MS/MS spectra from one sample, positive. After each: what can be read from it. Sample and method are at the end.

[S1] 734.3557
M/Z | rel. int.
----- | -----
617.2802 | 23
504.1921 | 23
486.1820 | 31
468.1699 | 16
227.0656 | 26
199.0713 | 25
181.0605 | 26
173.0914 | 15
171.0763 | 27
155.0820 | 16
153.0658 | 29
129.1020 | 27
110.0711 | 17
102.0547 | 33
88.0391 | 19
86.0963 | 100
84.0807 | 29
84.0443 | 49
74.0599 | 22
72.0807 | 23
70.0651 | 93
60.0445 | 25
Ion C30H52N7O14+, likely [M+H]+ of C30H51N7O14; structure open. Likely class: Polypeptides. Observed at 3.9 min.

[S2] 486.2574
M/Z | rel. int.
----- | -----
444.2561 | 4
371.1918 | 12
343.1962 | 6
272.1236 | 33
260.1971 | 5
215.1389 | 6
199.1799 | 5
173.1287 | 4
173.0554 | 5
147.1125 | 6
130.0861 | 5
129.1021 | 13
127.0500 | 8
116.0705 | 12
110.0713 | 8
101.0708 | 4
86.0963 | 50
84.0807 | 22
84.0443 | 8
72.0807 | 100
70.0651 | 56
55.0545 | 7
Ion formula probably C21H36N5O8+. Observed at 3.7 min.
Possible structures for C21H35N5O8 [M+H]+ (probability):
- CC(C)C(NC(=O)C(CC(=O)O)NC(=O)CN)C(=O)NC(C(=O)N1CCCC1C(=O)O)C(C)C (in silico): 0.11
- other: 0.89

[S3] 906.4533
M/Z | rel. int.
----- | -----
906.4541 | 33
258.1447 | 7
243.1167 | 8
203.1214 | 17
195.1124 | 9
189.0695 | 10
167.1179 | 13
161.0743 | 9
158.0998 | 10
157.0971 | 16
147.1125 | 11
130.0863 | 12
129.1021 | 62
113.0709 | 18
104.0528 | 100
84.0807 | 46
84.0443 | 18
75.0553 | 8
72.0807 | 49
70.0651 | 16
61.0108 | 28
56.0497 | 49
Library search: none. No confident formula. Small ions: 129.1021 C6H13N2O+, 113.0709 C5H9N2O+, 84.0807 C5H10N+, 72.0807 C4H10N+, 56.0497 C3H6N+. Possible markers: 84.0807 (lysine or pipecolate immonium). Observed at 3.6 min.

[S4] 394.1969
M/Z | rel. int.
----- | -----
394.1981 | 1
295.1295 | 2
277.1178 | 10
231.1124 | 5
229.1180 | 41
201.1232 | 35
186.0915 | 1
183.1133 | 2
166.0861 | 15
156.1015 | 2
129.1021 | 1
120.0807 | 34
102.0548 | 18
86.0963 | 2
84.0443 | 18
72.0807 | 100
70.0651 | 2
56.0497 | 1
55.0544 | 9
Likely Val-Glu-Phe, CC(C)C(N)C(=O)NC(CCC(=O)O)C(=O)NC(Cc1ccccc1)C(=O)O or a close isomer (C19H27N3O6, [M+H]+). Likely class: Carboxylic acids and derivatives. Observed at 3.9 min.
Possible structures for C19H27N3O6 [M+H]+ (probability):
- Val-Glu-Phe, CC(C)C(N)C(=O)NC(CCC(=O)O)C(=O)NC(Cc1ccccc1)C(=O)O: 0.71
- other: 0.29

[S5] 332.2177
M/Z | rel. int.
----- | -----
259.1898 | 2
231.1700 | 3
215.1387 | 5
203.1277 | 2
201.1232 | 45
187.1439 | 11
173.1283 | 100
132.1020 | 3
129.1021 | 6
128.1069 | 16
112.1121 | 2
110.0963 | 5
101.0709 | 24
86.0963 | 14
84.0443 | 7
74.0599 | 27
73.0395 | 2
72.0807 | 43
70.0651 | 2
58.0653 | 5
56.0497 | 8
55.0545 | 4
Ion C15H30N3O5+, likely [M+H]+ of C15H29N3O5; structure open. Observed at 3.7 min.
Possible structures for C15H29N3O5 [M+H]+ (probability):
- Thr-Val-Leu, CC(C)CC(NC(=O)C(NC(=O)C(N)C(C)O)C(C)C)C(=O)O: 0.20
- Thr-Val-Ile, CCC(C)C(NC(=O)C(NC(=O)C(N)C(C)O)C(C)C)C(=O)O: 0.14
- other: 0.66

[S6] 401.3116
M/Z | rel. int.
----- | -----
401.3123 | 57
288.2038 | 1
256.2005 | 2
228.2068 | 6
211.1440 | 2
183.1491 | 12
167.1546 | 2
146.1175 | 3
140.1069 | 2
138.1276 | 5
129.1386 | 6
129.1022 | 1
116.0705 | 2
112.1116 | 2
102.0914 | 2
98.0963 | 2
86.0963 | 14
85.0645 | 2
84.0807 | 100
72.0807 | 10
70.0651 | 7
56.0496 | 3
Ion formula probably C20H41N4O4+. Observed at 3.7 min.

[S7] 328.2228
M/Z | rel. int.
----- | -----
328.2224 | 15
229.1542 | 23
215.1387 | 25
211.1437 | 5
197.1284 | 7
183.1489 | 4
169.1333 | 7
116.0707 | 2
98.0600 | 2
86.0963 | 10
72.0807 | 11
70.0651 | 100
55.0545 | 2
Tentatively CCC(C)C(NC(=O)C1CCCN1C(=O)C(N)C(C)C)C(=O)O or a related isomer (C16H29N3O4, [M+H]+). Observed at 3.8 min.
Possible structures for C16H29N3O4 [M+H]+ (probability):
- Ile-Pro-Val, CCC(C)C(N)C(=O)N1CCCC1C(=O)NC(C(=O)O)C(C)C: 0.28
- Leu-Pro-Val, CC(C)CC(N)C(=O)N1CCCC1C(=O)NC(C(=O)O)C(C)C: 0.10
- CCC(C)C(NC(=O)C1CCCN1C(=O)C(N)C(C)C)C(=O)O: 0.03
- other: 0.59

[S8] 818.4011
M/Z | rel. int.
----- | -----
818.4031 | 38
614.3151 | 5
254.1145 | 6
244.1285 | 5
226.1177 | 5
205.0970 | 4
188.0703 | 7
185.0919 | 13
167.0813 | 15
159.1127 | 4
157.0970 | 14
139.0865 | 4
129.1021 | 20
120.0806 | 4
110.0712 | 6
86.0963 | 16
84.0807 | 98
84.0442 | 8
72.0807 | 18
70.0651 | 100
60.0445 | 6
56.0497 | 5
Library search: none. No confident formula. Small ions: 129.1021 C6H13N2O+, 86.0963 C5H12N+, 84.0807 C5H10N+, 72.0807 C4H10N+, 70.0651 C4H8N+. Possible markers: 86.0963 (leucine or isoleucine immonium), 84.0807 (lysine or pipecolate immonium), 70.0651 (proline immonium). Observed at 3.8 min.

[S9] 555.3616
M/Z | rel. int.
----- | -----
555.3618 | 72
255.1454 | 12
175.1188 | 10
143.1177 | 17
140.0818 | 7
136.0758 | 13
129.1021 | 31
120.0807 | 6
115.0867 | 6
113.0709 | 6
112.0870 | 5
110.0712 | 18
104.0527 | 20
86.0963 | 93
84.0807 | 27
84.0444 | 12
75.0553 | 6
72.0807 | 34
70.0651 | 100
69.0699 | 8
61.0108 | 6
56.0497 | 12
Ion formula probably C25H47N8O6+. Observed at 3.6 min.

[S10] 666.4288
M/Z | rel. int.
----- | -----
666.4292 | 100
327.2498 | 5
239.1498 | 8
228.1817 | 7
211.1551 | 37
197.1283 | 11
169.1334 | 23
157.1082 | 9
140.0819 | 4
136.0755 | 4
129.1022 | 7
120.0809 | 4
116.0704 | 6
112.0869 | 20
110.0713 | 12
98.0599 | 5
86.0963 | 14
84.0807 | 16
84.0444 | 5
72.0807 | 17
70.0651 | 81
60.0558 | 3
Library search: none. No confident formula. Small ions: 169.1334 C9H17N2O+, 112.0869 C5H10N3+, 84.0807 C5H10N+, 72.0807 C4H10N+, 70.0651 C4H8N+. Possible markers: 84.0807 (lysine or pipecolate immonium), 70.0651 (proline immonium). Observed at 3.8 min.

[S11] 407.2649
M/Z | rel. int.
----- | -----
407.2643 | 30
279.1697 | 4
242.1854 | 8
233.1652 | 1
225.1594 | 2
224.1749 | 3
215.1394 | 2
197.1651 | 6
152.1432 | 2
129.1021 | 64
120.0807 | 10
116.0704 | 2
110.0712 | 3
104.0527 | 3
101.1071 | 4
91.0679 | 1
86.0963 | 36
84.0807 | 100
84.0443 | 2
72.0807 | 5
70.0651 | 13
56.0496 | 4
Ion C21H35N4O4+, likely [M+H]+ of C21H34N4O4; structure open. Likely class: Polypeptides. Observed at 3.8 min.
Possible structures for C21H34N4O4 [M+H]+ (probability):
- Lys-Leu-Phe, CC(C)CC(NC(=O)C(N)CCCCN)C(=O)NC(Cc1ccccc1)C(=O)O: 0.17
- Lys-Ile-Phe, CCC(C)C(NC(=O)C(N)CCCCN)C(=O)NC(Cc1ccccc1)C(=O)O: 0.12
- Leu-Lys-Phe, CC(C)CC(N)C(=O)NC(CCCCN)C(=O)NC(Cc1ccccc1)C(=O)O: 0.05
- other: 0.66

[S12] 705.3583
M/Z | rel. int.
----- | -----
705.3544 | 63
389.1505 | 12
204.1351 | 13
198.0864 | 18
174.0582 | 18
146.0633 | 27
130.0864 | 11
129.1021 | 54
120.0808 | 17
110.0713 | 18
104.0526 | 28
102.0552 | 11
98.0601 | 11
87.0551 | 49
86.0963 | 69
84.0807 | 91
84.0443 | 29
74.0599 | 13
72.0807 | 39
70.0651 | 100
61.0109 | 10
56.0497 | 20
Ion formula probably C34H54N2NaO12+. Another ion of the same compound would help confirm this. Observed at 3.8 min.

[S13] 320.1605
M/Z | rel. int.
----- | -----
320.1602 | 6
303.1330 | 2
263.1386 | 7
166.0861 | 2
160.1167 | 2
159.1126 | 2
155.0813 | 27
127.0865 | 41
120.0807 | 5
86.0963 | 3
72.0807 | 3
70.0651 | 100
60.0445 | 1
Likely Gly-Pro-Phe, NCC(=O)N1CCCC1C(=O)NC(Cc1ccccc1)C(=O)O or a close isomer (C16H21N3O4, [M+H]+). Likely class: Polypeptides. Observed at 3.7 min.
Possible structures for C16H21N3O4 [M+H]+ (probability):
- Gly-Pro-Phe, NCC(=O)N1CCCC1C(=O)NC(Cc1ccccc1)C(=O)O: 0.78
- other: 0.22

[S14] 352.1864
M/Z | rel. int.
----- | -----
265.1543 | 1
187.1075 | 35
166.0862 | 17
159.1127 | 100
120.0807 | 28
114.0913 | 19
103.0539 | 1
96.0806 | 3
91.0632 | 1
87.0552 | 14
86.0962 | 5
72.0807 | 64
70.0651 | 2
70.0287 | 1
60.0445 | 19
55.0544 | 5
Tentatively Val-Ser-Phe, CC(C)C(N)C(=O)NC(CO)C(=O)NC(Cc1ccccc1)C(=O)O or a related isomer (C17H25N3O5, [M+H]+). Likely class: Polypeptides. Observed at 3.9 min.
Possible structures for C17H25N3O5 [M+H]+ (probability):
- Val-Ser-Phe, CC(C)C(N)C(=O)NC(CO)C(=O)NC(Cc1ccccc1)C(=O)O: 0.66
- Ser-Val-Phe, CC(C)C(NC(=O)C(N)CO)C(=O)NC(Cc1ccccc1)C(=O)O: 0.04
- other: 0.30

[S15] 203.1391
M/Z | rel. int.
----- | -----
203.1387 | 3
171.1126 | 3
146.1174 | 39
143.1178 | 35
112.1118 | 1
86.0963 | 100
Tentatively methyl (2S)-2-[(2-aminoacetyl)amino]-4-methylpentanoate, COC(=O)C(CC(C)C)NC(=O)CN or a related isomer (C9H18N2O3, [M+H]+). Likely class: Carboxylic acids and derivatives. Observed at 3.7 min.
Possible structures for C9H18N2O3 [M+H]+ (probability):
- methyl (2S)-2-[(2-aminoacetyl)amino]-4-methylpentanoate, COC(=O)C(CC(C)C)NC(=O)CN: 0.66
- methyl (2S,3S)-2-[(2-aminoacetyl)amino]-3-methylpentanoate, CCC(C)C(NC(=O)CN)C(=O)OC: 0.03
- other: 0.31

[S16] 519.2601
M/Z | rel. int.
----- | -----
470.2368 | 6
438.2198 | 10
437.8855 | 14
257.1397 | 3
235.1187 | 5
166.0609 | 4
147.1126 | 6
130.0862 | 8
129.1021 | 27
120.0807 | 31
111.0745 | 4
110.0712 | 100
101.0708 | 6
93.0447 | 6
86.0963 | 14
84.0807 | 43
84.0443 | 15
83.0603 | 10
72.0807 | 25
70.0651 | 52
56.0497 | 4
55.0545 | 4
Ion formula probably C21H39N6O7S+. Another ion of the same compound would help confirm this. Observed at 3.7 min.

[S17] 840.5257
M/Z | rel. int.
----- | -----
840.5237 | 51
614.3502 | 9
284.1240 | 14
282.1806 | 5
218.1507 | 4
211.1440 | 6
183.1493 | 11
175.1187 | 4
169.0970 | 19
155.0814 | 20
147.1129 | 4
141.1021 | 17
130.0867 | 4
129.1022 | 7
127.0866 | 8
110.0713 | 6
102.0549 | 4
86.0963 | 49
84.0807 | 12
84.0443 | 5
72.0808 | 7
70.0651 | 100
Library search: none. No confident formula. Small ions: 169.0970 C8H13N2O2+, 155.0814 C7H11N2O2+, 141.1021 C7H13N2O+, 86.0963 C5H12N+, 70.0651 C4H8N+. Possible markers: 86.0963 (leucine or isoleucine immonium), 70.0651 (proline immonium). Observed at 3.9 min.

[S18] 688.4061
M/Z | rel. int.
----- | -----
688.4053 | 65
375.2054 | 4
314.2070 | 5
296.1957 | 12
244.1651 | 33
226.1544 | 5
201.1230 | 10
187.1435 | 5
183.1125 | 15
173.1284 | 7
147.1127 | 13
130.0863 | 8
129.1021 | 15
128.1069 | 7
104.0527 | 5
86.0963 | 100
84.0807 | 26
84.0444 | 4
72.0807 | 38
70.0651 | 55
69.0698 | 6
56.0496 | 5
Ion formula probably C31H58N7O8S+. Observed at 3.7 min.
Possible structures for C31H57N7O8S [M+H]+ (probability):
- CCC(C)C(NC(=O)C(NC(=O)C(N)C(C)C)C(C)O)C(=O)NC(CCSC)C(=O)N1CCCC1C(=O)NC(CCCCN)C(=O)O: 0.21
- other: 0.79

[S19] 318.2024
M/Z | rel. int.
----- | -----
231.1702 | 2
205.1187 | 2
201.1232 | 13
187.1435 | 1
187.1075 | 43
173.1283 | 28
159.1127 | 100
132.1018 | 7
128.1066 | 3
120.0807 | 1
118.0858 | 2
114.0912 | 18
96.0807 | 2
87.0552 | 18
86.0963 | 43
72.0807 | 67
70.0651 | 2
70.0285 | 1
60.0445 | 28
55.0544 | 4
Tentatively Ser-Val-Leu, CC(C)CC(NC(=O)C(NC(=O)C(N)CO)C(C)C)C(=O)O or a related isomer (C14H27N3O5, [M+H]+). Likely class: Carboxylic acids and derivatives. Observed at 3.7 min.
Possible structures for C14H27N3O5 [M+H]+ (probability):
- Ser-Val-Ile, CCC(C)C(NC(=O)C(NC(=O)C(N)CO)C(C)C)C(=O)O: 0.20
- Ser-Val-Leu, CC(C)CC(NC(=O)C(NC(=O)C(N)CO)C(C)C)C(=O)O: 0.15
- Ser-Leu-Val, CC(C)CC(NC(=O)C(N)CO)C(=O)NC(C(=O)O)C(C)C: 0.07
- other: 0.58

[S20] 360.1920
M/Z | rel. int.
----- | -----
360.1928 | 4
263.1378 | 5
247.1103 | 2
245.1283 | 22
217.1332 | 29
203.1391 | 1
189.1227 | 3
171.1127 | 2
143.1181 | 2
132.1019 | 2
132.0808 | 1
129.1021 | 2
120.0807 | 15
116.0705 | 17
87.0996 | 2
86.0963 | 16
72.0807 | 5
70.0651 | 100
Likely Pro-Phe-Pro, O=C(NC(Cc1ccccc1)C(=O)N1CCCC1C(=O)O)C1CCCN1 or a close isomer (C19H25N3O4, [M+H]+). Likely class: Polypeptides. Observed at 3.8 min.
Possible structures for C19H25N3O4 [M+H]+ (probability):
- Pro-Phe-Pro, O=C(NC(Cc1ccccc1)C(=O)N1CCCC1C(=O)O)C1CCCN1: 0.75
- Phe-Pro-Pro, NC(Cc1ccccc1)C(=O)N1CCCC1C(=O)N1CCCC1C(=O)O: 0.05
- other: 0.20

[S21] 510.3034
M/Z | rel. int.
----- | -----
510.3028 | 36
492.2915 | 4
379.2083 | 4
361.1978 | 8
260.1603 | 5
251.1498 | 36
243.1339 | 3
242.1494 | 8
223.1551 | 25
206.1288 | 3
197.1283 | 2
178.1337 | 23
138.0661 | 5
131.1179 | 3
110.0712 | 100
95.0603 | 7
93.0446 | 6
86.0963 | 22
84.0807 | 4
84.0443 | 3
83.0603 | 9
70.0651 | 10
Ion C23H40N7O6+, likely [M+H]+ of C23H39N7O6; structure open. Observed at 3.7 min.

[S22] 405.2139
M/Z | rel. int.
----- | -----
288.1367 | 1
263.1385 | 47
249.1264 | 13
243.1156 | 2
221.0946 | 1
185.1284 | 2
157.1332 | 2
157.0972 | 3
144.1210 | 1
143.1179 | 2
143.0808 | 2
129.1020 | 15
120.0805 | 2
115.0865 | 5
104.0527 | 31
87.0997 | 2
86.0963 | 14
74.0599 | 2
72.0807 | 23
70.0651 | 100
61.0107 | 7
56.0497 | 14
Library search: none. No confident formula. Small ions: 129.1020 C6H13N2O+, 86.0963 C5H12N+, 72.0807 C4H10N+, 70.0651 C4H8N+, 56.0497 C3H6N+. Possible markers: 70.0651 (proline immonium). Observed at 3.8 min.

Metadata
Organism: Mus musculus
Instrument: Q Exactive
Preparation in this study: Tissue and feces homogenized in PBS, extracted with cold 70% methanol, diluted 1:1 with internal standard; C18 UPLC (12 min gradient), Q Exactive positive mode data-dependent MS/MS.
Sample metadata: genotype: wild type; material: duodenum; extract: 70% methanol
Title: BAAT knockout mouse metabolome
Accession: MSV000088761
